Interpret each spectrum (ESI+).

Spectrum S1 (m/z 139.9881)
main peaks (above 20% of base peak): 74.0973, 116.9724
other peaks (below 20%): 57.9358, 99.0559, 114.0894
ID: Likely inorganic or metal-containing ion. A better scan would help confirm this. (p = 0.78). Elutes at 299 s.

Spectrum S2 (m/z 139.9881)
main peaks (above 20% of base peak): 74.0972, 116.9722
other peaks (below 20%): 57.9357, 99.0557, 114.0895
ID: Likely inorganic or metal-containing ion. A better scan would help confirm this. (p = 0.78). Elutes at 293 s.

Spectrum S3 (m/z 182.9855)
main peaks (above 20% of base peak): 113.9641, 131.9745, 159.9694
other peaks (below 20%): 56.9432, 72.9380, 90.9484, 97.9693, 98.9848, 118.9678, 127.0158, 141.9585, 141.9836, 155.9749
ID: Likely inorganic or metal-containing ion. (p = 0.80). Elutes at 298 s.

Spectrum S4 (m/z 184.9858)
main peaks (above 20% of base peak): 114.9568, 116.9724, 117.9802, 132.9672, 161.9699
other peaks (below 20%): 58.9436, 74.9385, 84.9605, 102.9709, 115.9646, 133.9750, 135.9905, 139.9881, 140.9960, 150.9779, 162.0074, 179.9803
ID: Likely inorganic or metal-containing ion. (p = 0.80). Elutes at 295 s.

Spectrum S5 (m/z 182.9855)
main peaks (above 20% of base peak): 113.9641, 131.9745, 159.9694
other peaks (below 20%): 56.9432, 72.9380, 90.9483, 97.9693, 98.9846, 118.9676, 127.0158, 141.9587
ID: Likely inorganic or metal-containing ion. (p = 0.80). Elutes at 293 s.

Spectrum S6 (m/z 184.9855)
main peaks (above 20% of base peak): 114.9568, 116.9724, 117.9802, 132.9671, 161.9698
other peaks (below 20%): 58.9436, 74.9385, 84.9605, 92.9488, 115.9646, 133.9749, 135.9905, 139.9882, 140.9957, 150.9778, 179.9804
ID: Likely inorganic or metal-containing ion. (p = 0.80). Elutes at 300 s.

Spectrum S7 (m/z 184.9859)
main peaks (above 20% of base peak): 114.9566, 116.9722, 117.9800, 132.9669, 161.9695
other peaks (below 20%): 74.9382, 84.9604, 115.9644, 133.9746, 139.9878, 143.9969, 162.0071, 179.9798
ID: Likely inorganic or metal-containing ion. (p = 0.80). Elutes at 290 s.

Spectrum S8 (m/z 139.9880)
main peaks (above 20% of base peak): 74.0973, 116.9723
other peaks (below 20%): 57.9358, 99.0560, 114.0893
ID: Likely inorganic or metal-containing ion. A better scan would help confirm this. (p = 0.78). Elutes at 296 s.

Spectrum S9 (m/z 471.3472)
main peaks (above 20% of base peak): 385.2734, 453.3365 [C30H45O3+ (loss of H2O)], 471.3488 [precursor]
other peaks (below 20%): 69.0707 [C5H9+], 81.0706 [C6H9+], 93.0705 [C7H9+], 95.0859 [C7H11+], 97.0653 [C6H9O+], 105.0704 [C8H9+], 107.0860 [C8H11+], 109.1015 [C8H13+], 119.0859 [C9H11+], 121.1013 [C9H13+], 123.1170 [C9H15+], 133.1013 [C10H13+], 135.0809 [C9H11O+], 135.1167 [C10H15+], 145.1013 [C11H13+], 147.1167 [C11H15+], 149.0966 [C10H13O+], 149.1327 [C11H17+], 157.1019 [C12H13+], 159.1174 [C12H15+], 161.1327 [C12H17+], 173.0959 [C12H13O+], 173.1330 [C13H17+], 185.1332 [C14H17+], 186.1042 [C13H14O+•], 187.1123 [C13H15O+], 187.1494 [C14H19+], 189.1646 [C14H21+], 201.1280 [C14H17O+], 203.1437 [C14H19O+], 235.1701 [C15H23O2+], 241.1594 [C17H21O+], 435.3257 [C30H43O2+ (loss of 2 H2O)]
ID: Ion formula C30H47O4+; adduct and structure open. (p = 1.00). Elutes at 289 s.
Chance of each structure for C30H46O4 [M+H]+: enoxolone, CC1(C(=O)O)CCC2(C)CCC3(C)C(=CC(=O)C4C5(C)CCC(O)C(C)(C)C5CCC43C)C2C1 0.22; Lippiolide, C=C(C)C1OC(=O)CC2(C)CCC3(C)C(CCC4C56CCC(O)(OC5)C(C)(C)C6CCC43C)C12 0.04; 11-Keto-beta-boswellic acid, CC1CCC2(C)CCC3(C)C(=CC(=O)C4C5(C)CCC(O)C(C)(C(=O)O)C5CCC43C)C2C1C 0.04; something else 0.70

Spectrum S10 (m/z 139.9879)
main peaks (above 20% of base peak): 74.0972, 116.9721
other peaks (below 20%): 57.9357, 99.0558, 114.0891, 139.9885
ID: Likely inorganic or metal-containing ion. A better scan would help confirm this. (p = 0.78). Elutes at 291 s.

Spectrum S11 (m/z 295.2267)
main peaks (above 20% of base peak): 67.0550 [C5H7+], 69.0707 [C5H9+], 79.0548 [C6H7+], 81.0343 [C5H5O+], 81.0706 [C6H9+], 93.0703 [C7H9+], 95.0496 [C6H7O+], 151.1115 [C10H15O+ (loss of C8H16O2)], 277.2159
other peaks (below 20%): 55.0552 [C4H7+], 83.0498 [C5H7O+], 83.0862 [C6H11+], 90.9773, 91.0547 [C7H7+], 95.0861 [C7H11+], 97.1014 [C7H13+ (loss of C11H18O3)], 105.0701 [C8H9+ (loss of C10H22O3)], 107.0859 [C8H11+ (loss of C10H20O3)], 109.1018 [C8H13+ (loss of C10H18O3)], 117.0699, 119.0857 [C9H11+ (loss of C9H20O3)], 121.1017 [C9H13+ (loss of C9H18O3)], 125.0965, 133.1015 [C10H13+ (loss of C8H18O3)], 135.1169 [C10H15+ (loss of C8H16O3)], 137.0599, 147.1169 [C11H15+ (loss of C7H16O3)], 149.1326 [C11H17+ (loss of C7H14O3)], 161.1327 [C12H17+ (loss of C6H14O3)], 165.1274 [C11H17O+ (loss of C7H14O2)], 171.1172, 231.2113 [C17H27+ (loss of CH2O2 + H2O)], 259.2056 [C18H27O+ (loss of 2 H2O)]
ID: Ion formula C18H31O3+; adduct and structure open. Likely class: Fatty Acyls. (p = 1.00). Elutes at 300 s.

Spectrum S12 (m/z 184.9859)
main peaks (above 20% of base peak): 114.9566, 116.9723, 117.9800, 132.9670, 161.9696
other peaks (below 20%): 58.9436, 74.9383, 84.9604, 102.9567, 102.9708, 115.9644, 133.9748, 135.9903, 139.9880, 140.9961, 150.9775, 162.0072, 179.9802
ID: Likely inorganic or metal-containing ion. (p = 0.80). Elutes at 288 s.

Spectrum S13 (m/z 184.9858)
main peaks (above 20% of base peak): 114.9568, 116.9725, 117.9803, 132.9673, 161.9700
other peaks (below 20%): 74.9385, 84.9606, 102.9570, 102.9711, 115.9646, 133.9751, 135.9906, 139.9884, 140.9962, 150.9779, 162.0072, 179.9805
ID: Likely inorganic or metal-containing ion. (p = 0.80). Elutes at 297 s.

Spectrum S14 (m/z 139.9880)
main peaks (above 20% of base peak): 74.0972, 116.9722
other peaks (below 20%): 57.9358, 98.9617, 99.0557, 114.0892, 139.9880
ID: Likely inorganic or metal-containing ion. A better scan would help confirm this. (p = 0.78). Elutes at 288 s.

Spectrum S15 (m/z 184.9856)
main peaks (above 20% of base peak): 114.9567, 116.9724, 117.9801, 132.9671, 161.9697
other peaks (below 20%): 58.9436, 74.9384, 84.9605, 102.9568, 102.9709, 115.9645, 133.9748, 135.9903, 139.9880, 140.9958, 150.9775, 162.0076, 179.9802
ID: Likely inorganic or metal-containing ion. (p = 0.80). Elutes at 293 s.

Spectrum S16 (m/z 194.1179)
main peaks (above 20% of base peak): 135.0443 [C8H7O2+ (loss of C3H9N)], 194.1178 [precursor]
other peaks (below 20%): 58.0661 [C3H8N+ (loss of C8H8O2)], 107.0495 [C7H7O+ (loss of C4H9NO)], 135.1169 [C10H15+ (loss of CHNO2)]
ID: C11H16NO2+; most likely C11H16NO2 as [M]+. No structure assigned. (p = 0.88). Elutes at 297 s.
Chance of each structure for C11H16NO2 [M]+: (4-carboxyphenyl)methyl-trimethylazanium, C[N+](C)(C)Cc1ccc(C(=O)O)cc1 0.56; (3-carboxyphenyl)methyl-trimethylazanium, C[N+](C)(C)Cc1cccc(C(=O)O)c1 0.06; something else 0.38

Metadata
Sample origin: Bagassa guianensis
Mass spectrometer: Q Exactive
Preparation in this study: Leaves extracted with 100% ethyl acetate, C18 solid phase extraction, reverse phase C18 LC-MS on Q Exactive, positive electrospray ionization.
Extract: ethyl acetate (100%)
Method: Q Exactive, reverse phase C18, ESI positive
Material: leaves
Data set: sdiv ecometabolomics toydataset
